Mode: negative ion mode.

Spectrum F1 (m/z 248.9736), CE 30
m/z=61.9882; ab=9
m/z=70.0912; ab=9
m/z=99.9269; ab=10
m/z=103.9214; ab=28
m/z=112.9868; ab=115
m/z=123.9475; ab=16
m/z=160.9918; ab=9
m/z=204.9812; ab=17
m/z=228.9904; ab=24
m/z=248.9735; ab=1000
Likely inorganic or metal-containing ion. Estimated probability 0.65. Retention time: 28.1 min.

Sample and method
Organism: Homo sapiens
Acquired on: Thermo Q Exactive Orbitrap
Preparation in this study: Cells scraped, lipids extracted with methanol/MTBE/water, upper phase dried; reversed-phase C18 LC on Thermo Q Exactive Orbitrap with positive/negative polarity switching.
Sample: extract: methanol/MTBE/water lipid extraction (upper MTBE phase); material: pancreatic cancer cells; strain: MiaPaCa-2; chromatography: Reversed phase; Cadenza CD-C18 HPLC column (3.0 μm) 2.0 mm i.d. x 150 mm length (Imtakt, CD025)
Title: The effects of cystine limitation stress adaptation (CLSA) to lipidomics changes in pancreatic cancer cells
